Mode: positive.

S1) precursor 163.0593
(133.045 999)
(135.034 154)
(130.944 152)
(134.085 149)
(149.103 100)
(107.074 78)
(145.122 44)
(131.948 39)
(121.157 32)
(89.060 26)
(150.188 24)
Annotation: Best ion formula, uncertain: C6H11O5+. This scan alone may not settle the call. tR 10.6 min.

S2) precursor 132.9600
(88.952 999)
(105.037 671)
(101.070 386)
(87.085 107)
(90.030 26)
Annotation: Reads as inorganic or metal-containing ion. This scan alone may not settle the call. Estimated probability 0.78. tR 10.7 min.

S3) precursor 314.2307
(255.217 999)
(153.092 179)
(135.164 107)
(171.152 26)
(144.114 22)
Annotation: Best ion formula, uncertain: C17H32NO4+. This scan alone may not settle the call. Much of the strong signal is not assigned to this ion. tR 10.7 min.

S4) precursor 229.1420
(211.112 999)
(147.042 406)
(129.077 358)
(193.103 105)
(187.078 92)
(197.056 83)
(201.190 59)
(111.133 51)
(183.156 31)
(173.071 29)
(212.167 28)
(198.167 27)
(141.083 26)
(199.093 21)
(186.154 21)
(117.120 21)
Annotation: Best ion formula, uncertain: C12H21O4+. This scan alone may not settle the call. Much of the strong signal is not assigned to this ion. tR 10.7 min.

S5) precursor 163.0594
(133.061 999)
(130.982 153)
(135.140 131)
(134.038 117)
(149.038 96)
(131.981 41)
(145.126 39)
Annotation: Best ion formula, uncertain: C6H11O5+. This scan alone may not settle the call. Much of the strong signal is not assigned to this ion. tR 10.7 min.

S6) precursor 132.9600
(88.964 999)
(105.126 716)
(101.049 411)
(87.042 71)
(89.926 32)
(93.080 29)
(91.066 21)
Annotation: Reads as inorganic or metal-containing ion. This scan alone may not settle the call. Estimated probability 0.78. tR 10.7 min.

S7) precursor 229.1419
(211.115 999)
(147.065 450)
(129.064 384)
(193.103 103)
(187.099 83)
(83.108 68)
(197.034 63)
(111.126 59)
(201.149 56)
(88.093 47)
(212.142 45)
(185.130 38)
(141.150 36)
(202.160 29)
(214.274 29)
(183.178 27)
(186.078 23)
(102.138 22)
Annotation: Best ion formula, uncertain: C12H21O4+. This scan alone may not settle the call. Much of the strong signal is not assigned to this ion. tR 10.7 min.

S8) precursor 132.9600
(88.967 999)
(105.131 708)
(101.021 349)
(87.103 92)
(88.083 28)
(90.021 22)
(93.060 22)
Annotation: Reads as inorganic or metal-containing ion. This scan alone may not settle the call. Estimated probability 0.78. tR 10.7 min.

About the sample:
Source: Homo sapiens
Mass spectrometer: LTQ Orbitrap Velos (Thermo Scientific)
Sample: material: maternal plasma
Title: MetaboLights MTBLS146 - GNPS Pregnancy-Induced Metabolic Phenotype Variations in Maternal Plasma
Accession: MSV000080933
